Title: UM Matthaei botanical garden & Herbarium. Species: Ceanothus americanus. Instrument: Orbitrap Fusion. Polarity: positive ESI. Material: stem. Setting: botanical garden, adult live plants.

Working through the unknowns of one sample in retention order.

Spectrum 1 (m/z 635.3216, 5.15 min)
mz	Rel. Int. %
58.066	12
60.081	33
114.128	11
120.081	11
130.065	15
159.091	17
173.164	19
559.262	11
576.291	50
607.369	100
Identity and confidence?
By mass alone: 159.091 C10H11N2+, 130.065 C9H8N+, 120.081 C8H10N+, 114.128 C7H16N+, 60.081 C3H10N+, 58.066 C3H8N+. Often a marker: 159.091 (tryptophan immonium), 130.065 (indole methylene); isomers are possible. No confident formula. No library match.

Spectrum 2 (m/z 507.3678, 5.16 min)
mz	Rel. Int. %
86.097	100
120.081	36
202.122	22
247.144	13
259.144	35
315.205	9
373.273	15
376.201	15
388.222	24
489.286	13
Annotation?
By mass alone: 120.081 C8H10N+, 86.097 C5H12N+. Often a marker: 120.081 (phenylalanine immonium), 86.097 (leucine or isoleucine immonium); isomers are possible. No confident formula. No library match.

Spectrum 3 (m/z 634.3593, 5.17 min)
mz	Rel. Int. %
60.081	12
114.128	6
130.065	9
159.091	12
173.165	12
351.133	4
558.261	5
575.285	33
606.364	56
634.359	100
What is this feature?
Ion formula probably C35H48N5O6+. (p = 0.85).
Peaks:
634.359 C35H48N5O6+ precursor
606.364 C34H48N5O5+ (CO lost)
575.285 C32H39N4O6+ (C3H9N lost)
351.133 C20H19N2O4+
173.165 C9H21N2O+
159.091 C10H11N2+
130.065 C9H8N+
114.128 C7H16N+
60.081 C3H10N+

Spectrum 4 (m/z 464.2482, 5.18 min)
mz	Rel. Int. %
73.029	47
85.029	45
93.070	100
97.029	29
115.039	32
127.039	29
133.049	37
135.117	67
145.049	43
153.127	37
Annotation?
Tentatively CC1(C)C2C=C(COC3OC(COC4OCC(O)(CO)C4O)C(O)C(O)C3O)CC1C2 or a related isomer (C21H34O10, [M+NH4]+). Class: Prenol lipids. (p = 0.51).
Peaks:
153.127 C10H17O+
145.049 C6H9O4+
135.117 C10H15+
133.049 C5H9O4+
127.039 C6H7O3+
115.039 C5H7O3+
97.029 C5H5O2+
93.070 C7H9+
85.029 C4H5O2+
73.029 C3H5O2+
Candidates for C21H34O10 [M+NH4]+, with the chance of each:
CC1(C)C2CC=C(COC3OC(COC4OCC(O)(CO)C4O)C(O)C(O)C3O)C1C2 (7%)
CC1(C)C2CC=C(COC3OC(COC4OC(CO)C(O)C4O)C(O)C(O)C3O)C1C2 (6%)
CC1(C)C2C=C(COC3OC(COC4OCC(O)(CO)C4O)C(O)C(O)C3O)CC1C2 (6%)
CC1(C)C2CC=C(COC3OC(COC4OCC(O)C(O)C4O)C(O)C(O)C3O)C1C2 (5%)
not listed (76%)

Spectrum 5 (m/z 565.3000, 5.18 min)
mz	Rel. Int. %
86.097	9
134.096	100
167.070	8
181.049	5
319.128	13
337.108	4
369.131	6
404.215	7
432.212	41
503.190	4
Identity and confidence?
By mass alone: 134.096 C9H12N+, 86.097 C5H12N+. No confident formula. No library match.

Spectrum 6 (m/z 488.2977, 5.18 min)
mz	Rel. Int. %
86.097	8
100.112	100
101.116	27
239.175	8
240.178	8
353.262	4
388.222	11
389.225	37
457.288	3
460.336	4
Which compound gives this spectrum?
By mass alone: 100.112 C6H14N+, 86.097 C5H12N+. No confident formula. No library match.

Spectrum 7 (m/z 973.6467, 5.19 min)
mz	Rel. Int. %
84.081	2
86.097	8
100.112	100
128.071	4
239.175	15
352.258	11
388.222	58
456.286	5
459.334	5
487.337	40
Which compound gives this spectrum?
Likely formula C27H42N4O4 ([2M+H]+, ion C54H85N8O8+). Another ion of the same compound would help confirm this. (p = 0.86).
Peaks:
388.222 C21H30N3O4+
239.175 C13H23N2O2+
100.112 C6H14N+
86.097 C5H12N+

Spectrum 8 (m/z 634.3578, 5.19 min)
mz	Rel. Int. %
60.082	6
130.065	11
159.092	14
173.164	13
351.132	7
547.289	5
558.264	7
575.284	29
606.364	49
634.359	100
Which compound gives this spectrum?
Ion formula probably C35H48N5O6+. (p = 0.85).
Peaks:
634.359 C35H48N5O6+ precursor
606.364 C34H48N5O5+ (CO lost)
351.132 C15H19N4O6+
173.164 C9H21N2O+
159.092 C10H11N2+
130.065 C9H8N+
60.082 C3H10N+

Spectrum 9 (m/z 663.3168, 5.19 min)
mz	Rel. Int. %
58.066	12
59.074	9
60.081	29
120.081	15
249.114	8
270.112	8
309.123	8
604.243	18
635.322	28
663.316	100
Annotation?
Ion formula probably C39H43N4O6+. (p = 0.70).
Peaks:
663.316 C39H43N4O6+ precursor
635.322 C38H43N4O5+ (CO lost)
604.243 C36H34N3O6+ (C3H9N lost)
309.123 C18H17N2O3+
270.112 C16H16NO3+
249.114 C15H13N4+
120.081 C8H10N+
60.081 C3H10N+
58.066 C3H8N+
Candidates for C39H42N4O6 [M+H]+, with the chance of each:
C[N+](C)(C)C(Cc1ccccc1)C(=O)NC1C(O)=NC(Cc2ccccc2)C(O)=NC(C(=O)[O-])Cc2ccc(cc2)OC1c1ccccc1 (in silico) (15%)
not listed (85%)

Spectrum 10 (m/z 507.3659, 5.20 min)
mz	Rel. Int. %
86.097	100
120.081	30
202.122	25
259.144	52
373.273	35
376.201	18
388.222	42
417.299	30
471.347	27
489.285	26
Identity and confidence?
Neutral losses: 2 H2O to 471.347. By mass alone: 120.081 C8H10N+, 86.097 C5H12N+. Often a marker: 120.081 (phenylalanine immonium), 86.097 (leucine or isoleucine immonium); isomers are possible. No confident formula. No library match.

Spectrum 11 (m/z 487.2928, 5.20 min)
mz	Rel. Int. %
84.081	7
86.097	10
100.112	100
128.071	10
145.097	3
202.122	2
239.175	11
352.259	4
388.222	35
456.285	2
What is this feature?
Ion formula probably C26H39N4O5+. (p = 0.51).
Peaks:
388.222 C21H30N3O4+ (C5H9NO lost)
239.175 C13H23N2O2+
128.071 C6H10NO2+
100.112 C6H14N+
86.097 C5H12N+
84.081 C5H10N+

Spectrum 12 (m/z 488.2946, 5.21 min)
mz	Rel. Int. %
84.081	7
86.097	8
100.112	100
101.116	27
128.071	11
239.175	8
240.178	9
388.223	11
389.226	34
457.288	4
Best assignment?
By mass alone: 100.112 C6H14N+, 86.097 C5H12N+, 84.081 C5H10N+. No confident formula. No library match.

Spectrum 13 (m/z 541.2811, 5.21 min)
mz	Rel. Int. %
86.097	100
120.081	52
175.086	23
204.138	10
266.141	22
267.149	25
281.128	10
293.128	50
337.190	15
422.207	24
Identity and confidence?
Likely formula C32H36N4O4 ([M+H]+, ion C32H37N4O4+). (p = 0.75).
Peaks:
422.207 C24H28N3O4+ (C8H9N lost)
337.190 C21H25N2O2+
293.128 C18H17N2O2+
281.128 C17H17N2O2+
267.149 C17H19N2O+
266.141 C17H18N2O+•
204.138 C13H18NO+
175.086 C10H11N2O+
120.081 C8H10N+
86.097 C5H12N+
Candidates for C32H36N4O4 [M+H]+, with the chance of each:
CCC(C)C1NC(=O)C(NC(=O)C(N)Cc2ccccc2)C(c2ccccc2)Oc2ccc(cc2)C=CNC1=O (in silico) (9%)
CC(C)CC1NC(=O)C(NC(=O)C(N)Cc2ccccc2)C(c2ccccc2)Oc2ccc(cc2)C=CNC1=O (in silico) (3%)
not listed (88%)

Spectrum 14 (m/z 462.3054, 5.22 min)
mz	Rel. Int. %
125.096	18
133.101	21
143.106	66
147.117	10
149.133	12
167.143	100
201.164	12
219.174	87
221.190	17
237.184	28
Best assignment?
Likely formula C23H40O8 ([M+NH4]+, ion C23H44NO8+). (p = 0.80).
Peaks:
237.184 C15H25O2+
221.190 C15H25O+
219.174 C15H23O+
201.164 C15H21+
167.143 C11H19O+
149.133 C11H17+
147.117 C11H15+
143.106 C8H15O2+
133.101 C10H13+
125.096 C8H13O+

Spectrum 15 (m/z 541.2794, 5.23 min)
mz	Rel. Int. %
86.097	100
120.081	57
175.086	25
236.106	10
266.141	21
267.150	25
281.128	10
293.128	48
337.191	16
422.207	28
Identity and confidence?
Likely formula C32H36N4O4 ([M+H]+, ion C32H37N4O4+). (p = 0.75).
Peaks:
422.207 C24H28N3O4+ (C8H9N lost)
337.191 C21H25N2O2+
293.128 C18H17N2O2+
281.128 C17H17N2O2+
267.150 C17H19N2O+
266.141 C17H18N2O+•
175.086 C10H11N2O+
120.081 C8H10N+
86.097 C5H12N+
Candidates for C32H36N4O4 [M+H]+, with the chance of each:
CCC(C)C1NC(=O)C(NC(=O)C(N)Cc2ccccc2)C(c2ccccc2)Oc2ccc(cc2)C=CNC1=O (in silico) (9%)
CC(C)CC1NC(=O)C(NC(=O)C(N)Cc2ccccc2)C(c2ccccc2)Oc2ccc(cc2)C=CNC1=O (in silico) (3%)
not listed (88%)

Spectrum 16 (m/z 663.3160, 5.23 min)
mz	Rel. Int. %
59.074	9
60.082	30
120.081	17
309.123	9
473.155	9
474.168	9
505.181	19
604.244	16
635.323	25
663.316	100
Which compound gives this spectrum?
Neutral losses: CO to 635.323, C3H9N to 604.244. By mass alone: 120.081 C8H10N+, 60.082 C3H10N+. Often a marker: 120.081 (phenylalanine immonium); isomers are possible. No confident formula. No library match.

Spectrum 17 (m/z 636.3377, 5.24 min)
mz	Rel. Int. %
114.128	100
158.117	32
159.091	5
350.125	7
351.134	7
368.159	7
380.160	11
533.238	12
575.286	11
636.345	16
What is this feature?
Ion formula probably C34H46N5O7+. (p = 0.53).
Peaks:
636.345 C34H46N5O7+ precursor
575.286 C32H39N4O6+ (C2H7NO lost)
533.238 C29H33N4O6+ (C5H13NO lost)
380.160 C21H22N3O4+
351.134 C20H19N2O4+
159.091 C10H11N2+
158.117 C8H16NO2+
114.128 C7H16N+

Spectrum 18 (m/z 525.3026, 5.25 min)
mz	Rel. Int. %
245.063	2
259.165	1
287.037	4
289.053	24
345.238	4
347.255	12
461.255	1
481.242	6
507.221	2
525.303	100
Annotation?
Likely formula C26H46O9 ([M+Na]+, ion C26H46NaO9+). (p = 0.75).
Peaks:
525.303 C26H46NaO9+ precursor
481.242 C23H38NaO9+ (C3H8 lost)
347.255 C20H36NaO3+ (C6H10O6 lost)
289.053 C9H14NaO9+
287.037 C9H12NaO9+
245.063 C8H14NaO7+

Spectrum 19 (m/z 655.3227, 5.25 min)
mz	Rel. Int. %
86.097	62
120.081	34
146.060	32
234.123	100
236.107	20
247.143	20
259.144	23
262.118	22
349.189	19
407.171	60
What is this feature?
By mass alone: 120.081 C8H10N+, 86.097 C5H12N+. Often a marker: 120.081 (phenylalanine immonium), 86.097 (leucine or isoleucine immonium); isomers are possible. No confident formula. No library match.

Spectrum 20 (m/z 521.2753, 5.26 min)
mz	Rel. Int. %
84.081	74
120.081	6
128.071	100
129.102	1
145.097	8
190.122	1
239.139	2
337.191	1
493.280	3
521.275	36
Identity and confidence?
Ion formula probably C29H37N4O5+. (p = 0.88).
Peaks:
521.275 C29H37N4O5+ precursor
145.097 C6H13N2O2+
128.071 C6H10NO2+
120.081 C8H10N+
84.081 C5H10N+

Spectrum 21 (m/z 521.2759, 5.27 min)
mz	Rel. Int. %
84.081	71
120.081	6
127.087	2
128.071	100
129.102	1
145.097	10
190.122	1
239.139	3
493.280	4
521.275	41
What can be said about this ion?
Ion formula probably C29H37N4O5+. (p = 0.88).
Peaks:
521.275 C29H37N4O5+ precursor
145.097 C6H13N2O2+
128.071 C6H10NO2+
120.081 C8H10N+
84.081 C5H10N+

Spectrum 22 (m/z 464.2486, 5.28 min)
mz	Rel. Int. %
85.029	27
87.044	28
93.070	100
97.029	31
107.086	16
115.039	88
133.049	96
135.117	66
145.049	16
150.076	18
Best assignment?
Tentatively CC1(C)C2C=C(COC3OC(COC4OCC(O)(CO)C4O)C(O)C(O)C3O)CC1C2 or a related isomer (C21H34O10, [M+NH4]+). (p = 0.51).
Peaks:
150.076 C5H12NO4+
145.049 C6H9O4+
135.117 C10H15+
133.049 C5H9O4+
115.039 C5H7O3+
107.086 C8H11+
97.029 C5H5O2+
93.070 C7H9+
87.044 C4H7O2+
85.029 C4H5O2+
Candidates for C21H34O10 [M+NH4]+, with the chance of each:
CC1(C)C2CC=C(COC3OC(COC4OCC(O)(CO)C4O)C(O)C(O)C3O)C1C2 (7%)
CC1(C)C2CC=C(COC3OC(COC4OC(CO)C(O)C4O)C(O)C(O)C3O)C1C2 (6%)
CC1(C)C2C=C(COC3OC(COC4OCC(O)(CO)C4O)C(O)C(O)C3O)CC1C2 (6%)
CC1(C)C2CC=C(COC3OC(COC4OCC(O)C(O)C4O)C(O)C(O)C3O)C1C2 (5%)
not listed (76%)

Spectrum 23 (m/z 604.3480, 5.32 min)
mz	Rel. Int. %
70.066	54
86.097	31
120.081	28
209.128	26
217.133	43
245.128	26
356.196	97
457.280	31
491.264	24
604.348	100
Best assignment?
Likely formula C34H45N5O5 ([M+H]+, ion C34H46N5O5+). (p = 0.81).
Peaks:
604.348 C34H46N5O5+ precursor
491.264 C28H35N4O4+ (C6H11NO lost)
457.280 C25H37N4O4+ (C9H9NO lost)
356.196 C20H26N3O3+
245.128 C14H17N2O2+
217.133 C13H17N2O+
209.128 C11H17N2O2+
120.081 C8H10N+
86.097 C5H12N+
70.066 C4H8N+
Candidates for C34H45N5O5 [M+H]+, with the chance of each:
CCC(C)C1NC(=O)C(NC(=O)C2CCCN2C(=O)C(N)Cc2ccccc2)C(C(C)C)Oc2ccc(cc2)C=CNC1=O (in silico) (5%)
CC(C)CC1NC(=O)C(NC(=O)C2CCCN2C(=O)C(N)Cc2ccccc2)C(C(C)C)Oc2ccc(cc2)C=CNC1=O (in silico) (5%)
not listed (90%)

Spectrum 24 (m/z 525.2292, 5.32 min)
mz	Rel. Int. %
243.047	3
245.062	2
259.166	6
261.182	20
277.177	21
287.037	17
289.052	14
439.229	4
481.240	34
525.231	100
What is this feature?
Likely formula C24H38O11 ([M+Na]+, ion C24H38NaO11+). (p = 0.90).
Peaks:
525.231 C24H38NaO11+ precursor
481.240 C23H38NaO9+ (CO2 lost)
439.229 C21H36NaO8+ (C3H2O3 lost)
289.052 C9H14NaO9+
287.037 C9H12NaO9+
277.177 C15H26NaO3+
261.182 C15H26NaO2+
259.166 C15H24NaO2+
245.062 C8H14NaO7+
243.047 C8H12NaO7+

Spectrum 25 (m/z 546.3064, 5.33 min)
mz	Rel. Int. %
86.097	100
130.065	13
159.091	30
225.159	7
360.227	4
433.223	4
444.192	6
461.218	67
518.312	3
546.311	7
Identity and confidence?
Likely formula C31H39N5O4 ([M+H]+, ion C31H40N5O4+). This scan alone may not settle the call. (p = 0.73).
Peaks:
546.311 C31H40N5O4+ precursor
461.218 C26H29N4O4+ (C5H11N lost)
444.192 C26H26N3O4+ (C5H14N2 lost)
433.223 C25H29N4O3+ (C6H11NO lost)
225.159 C12H21N2O2+
159.091 C10H11N2+
130.065 C9H8N+
86.097 C5H12N+

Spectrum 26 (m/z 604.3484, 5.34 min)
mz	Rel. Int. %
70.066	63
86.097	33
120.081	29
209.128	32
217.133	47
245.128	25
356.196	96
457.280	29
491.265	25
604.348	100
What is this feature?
Likely formula C34H45N5O5 ([M+H]+, ion C34H46N5O5+). (p = 0.81).
Peaks:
604.348 C34H46N5O5+ precursor
491.265 C28H35N4O4+ (C6H11NO lost)
457.280 C25H37N4O4+ (C9H9NO lost)
356.196 C20H26N3O3+
245.128 C14H17N2O2+
217.133 C13H17N2O+
209.128 C11H17N2O2+
120.081 C8H10N+
86.097 C5H12N+
70.066 C4H8N+
Candidates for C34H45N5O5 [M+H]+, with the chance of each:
CCC(C)C1NC(=O)C(NC(=O)C2CCCN2C(=O)C(N)Cc2ccccc2)C(C(C)C)Oc2ccc(cc2)C=CNC1=O (in silico) (5%)
CC(C)CC1NC(=O)C(NC(=O)C2CCCN2C(=O)C(N)Cc2ccccc2)C(C(C)C)Oc2ccc(cc2)C=CNC1=O (in silico) (5%)
not listed (90%)

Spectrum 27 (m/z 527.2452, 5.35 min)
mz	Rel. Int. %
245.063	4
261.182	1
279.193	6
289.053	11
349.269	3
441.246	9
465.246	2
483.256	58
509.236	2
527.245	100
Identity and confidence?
Likely formula C24H40O11 ([M+Na]+, ion C24H40NaO11+). (p = 0.76).
Peaks:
527.245 C24H40NaO11+ precursor
483.256 C23H40NaO9+ (CO2 lost)
441.246 C21H38NaO8+ (C3H2O3 lost)
289.053 C9H14NaO9+
279.193 C15H28NaO3+
245.063 C8H14NaO7+

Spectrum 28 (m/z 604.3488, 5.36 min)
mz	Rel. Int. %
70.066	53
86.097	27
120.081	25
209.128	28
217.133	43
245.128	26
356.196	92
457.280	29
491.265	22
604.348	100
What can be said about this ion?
Likely formula C34H45N5O5 ([M+H]+, ion C34H46N5O5+). (p = 0.81).
Peaks:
604.348 C34H46N5O5+ precursor
491.265 C28H35N4O4+ (C6H11NO lost)
457.280 C25H37N4O4+ (C9H9NO lost)
356.196 C20H26N3O3+
245.128 C14H17N2O2+
217.133 C13H17N2O+
209.128 C11H17N2O2+
120.081 C8H10N+
86.097 C5H12N+
70.066 C4H8N+
Candidates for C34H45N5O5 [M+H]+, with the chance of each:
CCC(C)C1NC(=O)C(NC(=O)C2CCCN2C(=O)C(N)Cc2ccccc2)C(C(C)C)Oc2ccc(cc2)C=CNC1=O (in silico) (5%)
CC(C)CC1NC(=O)C(NC(=O)C2CCCN2C(=O)C(N)Cc2ccccc2)C(C(C)C)Oc2ccc(cc2)C=CNC1=O (in silico) (5%)
not listed (90%)

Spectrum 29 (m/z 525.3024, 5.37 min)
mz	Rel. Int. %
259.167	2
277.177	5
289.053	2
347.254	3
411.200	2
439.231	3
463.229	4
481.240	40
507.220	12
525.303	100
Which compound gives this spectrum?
Ion formula probably C26H46NaO9+. (p = 0.53).
Peaks:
525.303 C26H46NaO9+ precursor
481.240 C23H38NaO9+ (C3H8 lost)
289.053 C9H14NaO9+
277.177 C15H26NaO3+
259.167 C15H24NaO2+

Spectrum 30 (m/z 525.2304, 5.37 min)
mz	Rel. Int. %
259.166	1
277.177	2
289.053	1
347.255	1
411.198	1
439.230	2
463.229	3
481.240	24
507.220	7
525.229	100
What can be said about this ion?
Likely formula C24H38O11 ([M+Na]+, ion C24H38NaO11+). (p = 0.90).
Peaks:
525.229 C24H38NaO11+ precursor
507.220 C24H36NaO10+ (H2O lost)
481.240 C23H38NaO9+ (CO2 lost)
463.229 C23H36NaO8+ (CH2O3 lost)
439.230 C21H36NaO8+ (C3H2O3 lost)
411.198 C19H32NaO8+ (C5H6O3 lost)
347.255 C20H36NaO3+ (C4H2O8 lost)
289.053 C9H14NaO9+
277.177 C15H26NaO3+

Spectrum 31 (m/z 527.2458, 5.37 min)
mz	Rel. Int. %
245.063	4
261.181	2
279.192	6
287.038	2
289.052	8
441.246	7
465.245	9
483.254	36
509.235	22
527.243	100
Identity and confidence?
Neutral losses: H2O to 509.235, C3H2O3 to 441.246. Ranked ion formulas (unconfirmed): C21H39N2O13+ (score 0.55, explains 93%). If right, neutral C21H38N2O13, [M+H]+. Assuming C21H39N2O13+: main product ions: 509.235 C21H37N2O12+, 483.254 C20H39N2O11+, 465.245 C20H37N2O10+, 441.246 C18H37N2O10+, 289.052 C6H13N2O11+, 279.192 C12H27N2O5+, 261.181 C12H25N2O4+, 245.063 C5H13N2O9+. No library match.

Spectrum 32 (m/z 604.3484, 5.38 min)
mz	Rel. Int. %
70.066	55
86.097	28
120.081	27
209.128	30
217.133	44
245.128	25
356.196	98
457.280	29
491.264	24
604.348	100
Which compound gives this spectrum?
Likely formula C34H45N5O5 ([M+H]+, ion C34H46N5O5+). (p = 0.81).
Peaks:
604.348 C34H46N5O5+ precursor
491.264 C28H35N4O4+ (C6H11NO lost)
457.280 C25H37N4O4+ (C9H9NO lost)
356.196 C20H26N3O3+
245.128 C14H17N2O2+
217.133 C13H17N2O+
209.128 C11H17N2O2+
120.081 C8H10N+
86.097 C5H12N+
70.066 C4H8N+
Candidates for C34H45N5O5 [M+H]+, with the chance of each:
CCC(C)C1NC(=O)C(NC(=O)C2CCCN2C(=O)C(N)Cc2ccccc2)C(C(C)C)Oc2ccc(cc2)C=CNC1=O (in silico) (5%)
CC(C)CC1NC(=O)C(NC(=O)C2CCCN2C(=O)C(N)Cc2ccccc2)C(C(C)C)Oc2ccc(cc2)C=CNC1=O (in silico) (5%)
not listed (90%)

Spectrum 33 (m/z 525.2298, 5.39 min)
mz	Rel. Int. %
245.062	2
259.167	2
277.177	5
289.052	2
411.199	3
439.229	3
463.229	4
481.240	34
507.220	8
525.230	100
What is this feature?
Likely formula C24H38O11 ([M+Na]+, ion C24H38NaO11+). This scan alone may not settle the call. (p = 0.89).
Peaks:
525.230 C24H38NaO11+ precursor
507.220 C24H36NaO10+ (H2O lost)
481.240 C23H38NaO9+ (CO2 lost)
463.229 C23H36NaO8+ (CH2O3 lost)
439.229 C21H36NaO8+ (C3H2O3 lost)
411.199 C19H32NaO8+ (C5H6O3 lost)
289.052 C9H14NaO9+
277.177 C15H26NaO3+
259.167 C15H24NaO2+

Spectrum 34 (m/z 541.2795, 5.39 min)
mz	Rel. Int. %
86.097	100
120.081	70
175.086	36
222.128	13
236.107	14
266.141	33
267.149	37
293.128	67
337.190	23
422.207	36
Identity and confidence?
Likely formula C32H36N4O4 ([M+H]+, ion C32H37N4O4+). (p = 0.75).
Peaks:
422.207 C24H28N3O4+ (C8H9N lost)
337.190 C21H25N2O2+
293.128 C18H17N2O2+
267.149 C17H19N2O+
266.141 C17H18N2O+•
236.107 C16H14NO+
222.128 C16H16N+
175.086 C10H11N2O+
120.081 C8H10N+
86.097 C5H12N+
Candidates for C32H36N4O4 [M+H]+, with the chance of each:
CCC(C)C1NC(=O)C(NC(=O)C(N)Cc2ccccc2)C(c2ccccc2)Oc2ccc(cc2)C=CNC1=O (in silico) (9%)
CC(C)CC1NC(=O)C(NC(=O)C(N)Cc2ccccc2)C(c2ccccc2)Oc2ccc(cc2)C=CNC1=O (in silico) (3%)
not listed (88%)
